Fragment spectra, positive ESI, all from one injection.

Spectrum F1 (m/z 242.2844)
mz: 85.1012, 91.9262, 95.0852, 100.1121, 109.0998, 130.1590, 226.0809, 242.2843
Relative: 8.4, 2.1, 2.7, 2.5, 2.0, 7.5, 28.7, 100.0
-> The ion is C16H36N+. Eluted at 9.3 min.

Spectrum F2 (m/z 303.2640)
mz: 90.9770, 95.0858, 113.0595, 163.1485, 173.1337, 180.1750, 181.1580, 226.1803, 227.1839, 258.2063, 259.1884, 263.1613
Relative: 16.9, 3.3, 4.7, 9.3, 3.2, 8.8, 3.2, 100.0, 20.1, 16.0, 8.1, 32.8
label: -, -, C6H9O2+, C12H19+, -, -, -, C13H24NO2+ (loss of C3H11NO), -, C14H28NO3+ (loss of C2H7N), -, -
-> Tentatively Gly-C14:0, CCCCCCCCCCCCCC(=O)NCC(=O)O or a related isomer (C16H31NO3, [M+NH4]+). (p = 0.52). Eluted at 9.1 min.
Ranked candidates for C16H31NO3 [M+NH4]+: Gly-C14:0, CCCCCCCCCCCCCC(=O)NCC(=O)O, p=9% | CC(C)NC(=O)CCCCCCCCCCCC(=O)O (in silico), p=3% | something else, p=88%

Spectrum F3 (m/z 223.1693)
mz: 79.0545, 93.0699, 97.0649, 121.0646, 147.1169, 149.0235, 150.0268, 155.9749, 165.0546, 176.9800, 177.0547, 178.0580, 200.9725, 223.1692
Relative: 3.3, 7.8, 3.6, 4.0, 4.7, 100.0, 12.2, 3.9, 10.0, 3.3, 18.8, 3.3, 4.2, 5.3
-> The ion is C14H23O2+. This ion alone may not settle the call. Some main peaks are unassigned, so the spectrum may be mixed. Eluted at 9.1 min.

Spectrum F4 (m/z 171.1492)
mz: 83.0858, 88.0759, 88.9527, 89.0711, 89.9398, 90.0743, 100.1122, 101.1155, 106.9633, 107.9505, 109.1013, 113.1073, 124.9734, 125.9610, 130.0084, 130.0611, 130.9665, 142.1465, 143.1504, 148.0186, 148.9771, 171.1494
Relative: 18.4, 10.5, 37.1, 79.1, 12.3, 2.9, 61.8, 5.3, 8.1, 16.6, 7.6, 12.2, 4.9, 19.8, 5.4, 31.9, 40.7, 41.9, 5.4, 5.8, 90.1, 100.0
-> Likely formula C9H18N2O ([M+H]+, ion C9H19N2O+). Eluted at 9.1 min.

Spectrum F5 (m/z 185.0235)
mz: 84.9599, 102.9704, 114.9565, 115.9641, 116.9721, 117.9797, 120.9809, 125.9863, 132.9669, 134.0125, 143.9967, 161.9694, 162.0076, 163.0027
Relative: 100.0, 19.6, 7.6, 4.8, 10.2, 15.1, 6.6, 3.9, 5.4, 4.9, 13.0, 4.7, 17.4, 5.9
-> Likely inorganic or metal-containing ion. (p = 0.80). Eluted at 9.0 min.

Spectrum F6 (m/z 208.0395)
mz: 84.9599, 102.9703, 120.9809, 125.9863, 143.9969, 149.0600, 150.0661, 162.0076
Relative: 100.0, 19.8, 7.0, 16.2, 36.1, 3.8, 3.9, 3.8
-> Likely calcium adduct ion: CaC7H10N3O2+. (p = 0.80). Eluted at 9.0 min.

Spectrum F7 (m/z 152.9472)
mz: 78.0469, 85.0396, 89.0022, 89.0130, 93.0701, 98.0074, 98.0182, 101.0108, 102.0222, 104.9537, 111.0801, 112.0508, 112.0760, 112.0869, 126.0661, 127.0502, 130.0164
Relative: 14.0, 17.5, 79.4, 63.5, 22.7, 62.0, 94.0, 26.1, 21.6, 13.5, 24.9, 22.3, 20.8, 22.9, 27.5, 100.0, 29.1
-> No confident formula. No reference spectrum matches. Eluted at 9.1 min.

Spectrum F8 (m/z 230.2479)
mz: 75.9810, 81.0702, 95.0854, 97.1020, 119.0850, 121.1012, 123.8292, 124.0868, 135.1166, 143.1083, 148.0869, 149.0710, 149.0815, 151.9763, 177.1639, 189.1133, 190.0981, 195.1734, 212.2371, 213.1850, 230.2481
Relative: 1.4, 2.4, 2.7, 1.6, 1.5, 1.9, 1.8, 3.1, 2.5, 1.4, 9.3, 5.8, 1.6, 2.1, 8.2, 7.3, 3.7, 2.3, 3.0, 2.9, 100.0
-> Best ion formula, uncertain: C14H32NO+. Eluted at 9.2 min.

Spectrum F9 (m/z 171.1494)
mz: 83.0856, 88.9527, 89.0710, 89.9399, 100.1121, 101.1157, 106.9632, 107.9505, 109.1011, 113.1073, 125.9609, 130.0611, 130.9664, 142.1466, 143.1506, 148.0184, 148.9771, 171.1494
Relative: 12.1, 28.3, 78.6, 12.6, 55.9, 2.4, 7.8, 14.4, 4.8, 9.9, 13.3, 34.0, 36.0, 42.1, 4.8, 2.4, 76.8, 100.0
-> Likely formula C9H18N2O ([M+H]+, ion C9H19N2O+). Eluted at 9.2 min.

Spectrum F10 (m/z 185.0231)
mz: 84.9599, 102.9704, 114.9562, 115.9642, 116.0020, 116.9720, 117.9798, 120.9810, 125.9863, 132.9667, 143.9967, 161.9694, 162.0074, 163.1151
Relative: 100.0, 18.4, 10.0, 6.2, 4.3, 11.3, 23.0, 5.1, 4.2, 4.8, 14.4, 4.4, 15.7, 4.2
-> Likely inorganic or metal-containing ion. (p = 0.80). Eluted at 9.1 min.

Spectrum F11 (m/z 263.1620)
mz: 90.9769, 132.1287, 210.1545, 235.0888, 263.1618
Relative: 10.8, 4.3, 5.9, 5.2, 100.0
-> Best ion formula, uncertain: C14H24NaO3+. This ion alone may not settle the call. Eluted at 9.2 min.

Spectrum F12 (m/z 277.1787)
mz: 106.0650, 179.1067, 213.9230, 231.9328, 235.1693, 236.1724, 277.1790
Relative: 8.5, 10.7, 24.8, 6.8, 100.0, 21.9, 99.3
label: -, C11H15O2+ (loss of C6H10O), -, -, C15H23O2+ (loss of C2H2O), -, C17H25O3+ (precursor)
-> Likely formula C17H24O3 ([M+H]+, ion C17H25O3+). This scan alone may not settle the call. (p = 0.73). Eluted at 9.1 min.
Ranked candidates for C17H24O3 [M+H]+: 4-(2,6-dimethoxy-4-pentylphenyl)but-3-en-2-one, CCCCCc1cc(OC)c(C=CC(C)=O)c(OC)c1, p=12% | something else, p=88%

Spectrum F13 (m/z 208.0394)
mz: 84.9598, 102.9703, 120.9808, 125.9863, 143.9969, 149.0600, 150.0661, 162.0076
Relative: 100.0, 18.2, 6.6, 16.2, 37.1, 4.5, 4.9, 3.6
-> Likely calcium adduct ion: CaC7H10N3O2+. (p = 0.80). Eluted at 9.1 min.

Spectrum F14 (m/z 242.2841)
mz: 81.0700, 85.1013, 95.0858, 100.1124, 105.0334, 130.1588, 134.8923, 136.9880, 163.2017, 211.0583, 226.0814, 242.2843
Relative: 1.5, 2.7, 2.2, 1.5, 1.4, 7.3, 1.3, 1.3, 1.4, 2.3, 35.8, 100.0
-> The ion is C16H36N+. Eluted at 9.2 min.

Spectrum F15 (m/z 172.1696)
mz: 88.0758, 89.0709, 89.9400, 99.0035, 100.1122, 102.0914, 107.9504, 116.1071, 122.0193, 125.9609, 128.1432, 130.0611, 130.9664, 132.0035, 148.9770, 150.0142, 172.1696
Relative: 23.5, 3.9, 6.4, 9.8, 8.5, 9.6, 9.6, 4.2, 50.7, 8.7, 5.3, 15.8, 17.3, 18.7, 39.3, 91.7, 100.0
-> Likely formula C10H21NO ([M+H]+, ion C10H22NO+). Some main peaks are unassigned, so the spectrum may be mixed. Eluted at 9.0 min.

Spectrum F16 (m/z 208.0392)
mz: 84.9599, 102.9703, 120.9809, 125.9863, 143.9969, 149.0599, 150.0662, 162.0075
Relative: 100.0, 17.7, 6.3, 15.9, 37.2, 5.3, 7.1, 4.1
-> Likely calcium adduct ion: CaC7H10N3O2+. (p = 0.80). Eluted at 9.2 min.

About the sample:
Instrument: Q Exactive
Run details: method: positive mode; run type: blank
Study: Marine DOM Hawaii K-Bay Survey
